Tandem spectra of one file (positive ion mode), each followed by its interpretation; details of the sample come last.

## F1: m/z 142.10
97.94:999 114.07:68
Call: The ion is C6H12N3O+. A better scan would help confirm this. tR 929 s. CE 35.

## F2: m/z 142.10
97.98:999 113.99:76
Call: The ion is C6H12N3O+. A better scan would help confirm this. tR 930 s. CE 35.

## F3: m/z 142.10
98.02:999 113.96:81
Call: The ion is C6H12N3O+. A better scan would help confirm this. The spectrum may be mixed. tR 932 s. CE 35.

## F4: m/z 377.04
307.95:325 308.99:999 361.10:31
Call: Reads as inorganic or metal-containing ion. A better scan would help confirm this. tR 934 s. CE 35.

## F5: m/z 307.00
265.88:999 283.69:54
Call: Reads as inorganic or metal-containing ion. A better scan would help confirm this. tR 949 s. CE 35.

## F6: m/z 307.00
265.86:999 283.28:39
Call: Reads as inorganic or metal-containing ion. A better scan would help confirm this. tR 951 s. CE 35.

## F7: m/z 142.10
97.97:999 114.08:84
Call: Ion formula probably C6H12N3O+. A better scan would help confirm this. tR 955 s. CE 35.

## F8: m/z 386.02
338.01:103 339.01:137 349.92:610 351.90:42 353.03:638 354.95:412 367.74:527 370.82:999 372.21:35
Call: Reads as inorganic or metal-containing ion. tR 955 s. CE 35.

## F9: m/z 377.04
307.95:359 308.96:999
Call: Reads as inorganic or metal-containing ion. tR 955 s. CE 35.

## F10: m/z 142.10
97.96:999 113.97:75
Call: Ion formula probably C6H12N3O+. A better scan would help confirm this. tR 956 s. CE 35.

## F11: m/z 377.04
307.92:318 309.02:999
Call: Reads as inorganic or metal-containing ion. A better scan would help confirm this. tR 956 s. CE 35.

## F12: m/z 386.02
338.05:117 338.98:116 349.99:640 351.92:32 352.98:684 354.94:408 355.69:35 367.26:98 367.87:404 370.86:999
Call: Reads as inorganic or metal-containing ion. tR 958 s. CE 35.

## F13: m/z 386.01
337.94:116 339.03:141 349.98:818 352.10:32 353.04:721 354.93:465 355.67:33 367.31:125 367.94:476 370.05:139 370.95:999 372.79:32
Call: Reads as inorganic or metal-containing ion. tR 960 s. CE 35.

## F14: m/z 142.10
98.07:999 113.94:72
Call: Ion formula probably C6H12N3O+. A better scan would help confirm this. tR 961 s. CE 35.

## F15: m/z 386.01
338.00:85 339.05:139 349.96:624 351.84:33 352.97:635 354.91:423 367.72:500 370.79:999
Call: Reads as inorganic or metal-containing ion. tR 962 s. CE 35.

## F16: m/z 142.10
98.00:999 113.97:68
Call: Ion formula probably C6H12N3O+. A better scan would help confirm this. tR 963 s. CE 35.

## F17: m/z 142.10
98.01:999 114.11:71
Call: Ion formula probably C6H12N3O+. A better scan would help confirm this. tR 965 s. CE 35.

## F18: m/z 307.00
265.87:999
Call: Reads as inorganic or metal-containing ion. A better scan would help confirm this. tR 967 s. CE 35.

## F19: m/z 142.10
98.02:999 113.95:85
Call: Ion formula probably C6H12N3O+. A better scan would help confirm this. tR 967 s. CE 35.

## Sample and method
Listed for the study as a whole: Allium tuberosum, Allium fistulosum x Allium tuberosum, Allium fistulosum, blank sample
Mass spectrometer: LTQ-FT (Thermo Fisher Scientific)
This injection: organism: Allium fistulosum; tissue: leaf; cultivar: Nissatonegi
Dataset: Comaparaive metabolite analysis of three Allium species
